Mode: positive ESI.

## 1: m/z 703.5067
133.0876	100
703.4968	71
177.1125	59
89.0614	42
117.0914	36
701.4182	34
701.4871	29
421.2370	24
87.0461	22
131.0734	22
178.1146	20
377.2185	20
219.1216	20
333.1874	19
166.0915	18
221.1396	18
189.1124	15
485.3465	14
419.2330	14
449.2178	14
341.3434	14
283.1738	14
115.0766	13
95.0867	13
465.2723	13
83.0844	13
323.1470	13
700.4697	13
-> Low-mass fragments fit 117.0914 C6H13O2+. RT 8.0 min.

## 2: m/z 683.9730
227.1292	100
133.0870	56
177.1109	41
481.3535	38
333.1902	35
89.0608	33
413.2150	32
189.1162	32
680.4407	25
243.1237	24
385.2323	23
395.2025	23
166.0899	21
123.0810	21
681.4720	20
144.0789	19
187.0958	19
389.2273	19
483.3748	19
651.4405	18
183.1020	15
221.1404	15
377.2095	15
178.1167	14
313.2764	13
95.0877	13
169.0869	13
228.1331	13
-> Low-mass fragments fit 169.0869 C9H13O3+, 133.0870 C6H13O3+, 123.0810 C8H11O+, 89.0608 C4H9O2+. RT 8.1 min.

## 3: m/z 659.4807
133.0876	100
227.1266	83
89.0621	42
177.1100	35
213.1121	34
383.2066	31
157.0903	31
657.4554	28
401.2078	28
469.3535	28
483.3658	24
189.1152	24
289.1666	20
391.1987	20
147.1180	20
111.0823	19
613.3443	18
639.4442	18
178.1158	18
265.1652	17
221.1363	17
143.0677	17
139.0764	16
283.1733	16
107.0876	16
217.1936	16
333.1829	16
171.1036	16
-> Low-mass fragments fit 139.0764 C8H11O2+. RT 8.1 min.

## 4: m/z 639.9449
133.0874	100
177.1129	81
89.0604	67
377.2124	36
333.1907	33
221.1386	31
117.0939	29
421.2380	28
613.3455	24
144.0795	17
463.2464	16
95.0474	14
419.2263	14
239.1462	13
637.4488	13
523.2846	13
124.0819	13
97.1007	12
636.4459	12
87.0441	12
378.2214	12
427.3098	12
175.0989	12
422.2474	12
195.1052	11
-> Low-mass fragments fit 97.1007 C7H13+, 89.0604 C4H9O2+, 87.0441 C4H7O2+. RT 8.1 min.

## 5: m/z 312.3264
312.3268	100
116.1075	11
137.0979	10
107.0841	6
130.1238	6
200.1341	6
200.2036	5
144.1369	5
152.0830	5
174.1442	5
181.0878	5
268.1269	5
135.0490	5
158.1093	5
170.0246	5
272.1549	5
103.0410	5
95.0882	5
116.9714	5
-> Ion formula probably C20H42NO+. RT 8.1 min.

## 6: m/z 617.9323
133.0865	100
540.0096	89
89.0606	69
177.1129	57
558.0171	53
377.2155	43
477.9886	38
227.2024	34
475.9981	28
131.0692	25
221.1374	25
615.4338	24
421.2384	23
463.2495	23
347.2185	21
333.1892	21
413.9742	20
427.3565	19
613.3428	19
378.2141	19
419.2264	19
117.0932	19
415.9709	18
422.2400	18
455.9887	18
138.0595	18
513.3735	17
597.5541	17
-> Low-mass fragments fit 133.0865 C6H13O3+, 89.0606 C4H9O2+. RT 8.1 min.

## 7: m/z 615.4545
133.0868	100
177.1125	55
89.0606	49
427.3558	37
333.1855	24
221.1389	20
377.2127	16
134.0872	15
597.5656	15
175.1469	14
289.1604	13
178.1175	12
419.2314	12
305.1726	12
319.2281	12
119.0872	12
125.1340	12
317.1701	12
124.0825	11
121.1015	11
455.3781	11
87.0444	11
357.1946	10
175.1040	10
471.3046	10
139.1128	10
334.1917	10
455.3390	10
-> Low-mass fragments fit 139.1128 C9H15O+, 133.0868 C6H13O3+, 121.1015 C9H13+, 89.0606 C4H9O2+, 87.0444 C4H7O2+. RT 8.1 min.

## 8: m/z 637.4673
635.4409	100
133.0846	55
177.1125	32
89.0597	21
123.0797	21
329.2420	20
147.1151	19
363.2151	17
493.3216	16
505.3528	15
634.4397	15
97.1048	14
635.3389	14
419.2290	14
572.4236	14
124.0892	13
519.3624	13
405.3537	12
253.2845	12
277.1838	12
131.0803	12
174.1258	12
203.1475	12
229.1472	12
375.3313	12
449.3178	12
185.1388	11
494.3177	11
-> Ion formula probably C37H65O8+. RT 8.1 min.

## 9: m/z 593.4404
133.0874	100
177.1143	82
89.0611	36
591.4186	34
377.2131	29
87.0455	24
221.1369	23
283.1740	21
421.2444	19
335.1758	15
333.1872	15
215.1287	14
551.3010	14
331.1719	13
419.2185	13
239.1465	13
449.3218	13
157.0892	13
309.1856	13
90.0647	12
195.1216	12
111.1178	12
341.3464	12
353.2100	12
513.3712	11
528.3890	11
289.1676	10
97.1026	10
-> Ion formula probably C35H61O7+. This scan alone may not settle the call. RT 8.1 min.

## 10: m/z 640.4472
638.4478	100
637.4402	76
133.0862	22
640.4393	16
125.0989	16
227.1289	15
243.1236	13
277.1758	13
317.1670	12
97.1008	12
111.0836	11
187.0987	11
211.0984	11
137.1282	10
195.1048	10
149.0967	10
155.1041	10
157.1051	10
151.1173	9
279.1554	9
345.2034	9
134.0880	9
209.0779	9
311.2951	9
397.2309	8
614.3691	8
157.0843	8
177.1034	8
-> Low-mass fragments fit 149.0967 C10H13O+, 97.1008 C7H13+. RT 8.1 min.

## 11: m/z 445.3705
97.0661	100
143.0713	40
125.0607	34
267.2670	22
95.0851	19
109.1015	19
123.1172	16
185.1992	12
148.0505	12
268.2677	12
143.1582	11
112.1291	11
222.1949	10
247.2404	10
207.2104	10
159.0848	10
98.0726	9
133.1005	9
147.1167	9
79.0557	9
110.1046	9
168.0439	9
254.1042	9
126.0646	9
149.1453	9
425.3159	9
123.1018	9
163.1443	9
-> Low-mass fragments fit 147.1167 C11H15+, 143.0713 C7H11O3+, 133.1005 C10H13+, 125.0607 C7H9O2+, 123.1172 C9H15+, 109.1015 C8H13+, 95.0851 C7H11+. RT 8.1 min.

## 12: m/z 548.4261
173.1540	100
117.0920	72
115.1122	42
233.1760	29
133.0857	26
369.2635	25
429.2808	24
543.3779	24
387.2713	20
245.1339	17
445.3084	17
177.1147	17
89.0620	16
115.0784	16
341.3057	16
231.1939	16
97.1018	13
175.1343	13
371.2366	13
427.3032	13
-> Low-mass fragments fit 117.0920 C6H13O2+, 115.1122 C7H15O+, 97.1018 C7H13+. RT 8.2 min.

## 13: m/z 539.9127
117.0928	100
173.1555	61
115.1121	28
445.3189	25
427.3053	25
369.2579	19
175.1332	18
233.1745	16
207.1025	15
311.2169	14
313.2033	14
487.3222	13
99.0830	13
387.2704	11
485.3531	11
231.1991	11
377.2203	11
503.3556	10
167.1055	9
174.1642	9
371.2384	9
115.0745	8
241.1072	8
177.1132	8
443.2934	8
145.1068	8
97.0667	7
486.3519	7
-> Low-mass fragments fit 115.1121 C7H15O+. RT 8.2 min.

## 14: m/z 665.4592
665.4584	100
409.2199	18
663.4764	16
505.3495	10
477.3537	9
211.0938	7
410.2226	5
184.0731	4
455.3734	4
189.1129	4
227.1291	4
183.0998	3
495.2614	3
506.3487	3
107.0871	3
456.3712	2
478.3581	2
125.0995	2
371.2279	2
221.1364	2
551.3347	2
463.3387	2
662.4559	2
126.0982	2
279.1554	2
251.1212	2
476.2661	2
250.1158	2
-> Ion formula probably C36H66NaO9+. RT 8.2 min.
Peak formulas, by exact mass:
- 665.4584 = precursor
- 505.3495 = C28H50NaO6+
- 477.3537 = C27H50NaO5+
- 463.3387 = C26H48NaO5+
- 409.2199 = C20H34NaO7+
- 371.2279 = C16H35O9+
- 279.1554 = C14H24NaO4+
- 227.1291 = C12H19O4+
- 211.0938 = C9H16NaO4+
- 189.1129 = C9H17O4+
- 184.0731 = C9H12O4+•
- 183.0998 = C8H16NaO3+

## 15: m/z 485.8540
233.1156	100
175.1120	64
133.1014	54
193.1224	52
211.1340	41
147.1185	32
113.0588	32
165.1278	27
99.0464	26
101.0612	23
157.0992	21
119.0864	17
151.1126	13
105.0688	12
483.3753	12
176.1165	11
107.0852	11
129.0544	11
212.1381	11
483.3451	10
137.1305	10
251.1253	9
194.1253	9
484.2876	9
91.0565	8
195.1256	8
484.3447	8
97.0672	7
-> Low-mass fragments fit 165.1278 C11H17O+, 151.1126 C10H15O+, 133.1014 C10H13+, 119.0864 C9H11+, 107.0852 C8H11+. RT 8.3 min.

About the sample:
Sample origin: Homo sapiens
Mass spectrometer: maXis
Time: clinic visit
Treatment: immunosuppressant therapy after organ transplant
Extract: methanol 100%
Material: hand skin swab
Clinical group: transplant recipients, chronic illness
Method: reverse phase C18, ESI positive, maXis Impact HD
Side: Right
Title: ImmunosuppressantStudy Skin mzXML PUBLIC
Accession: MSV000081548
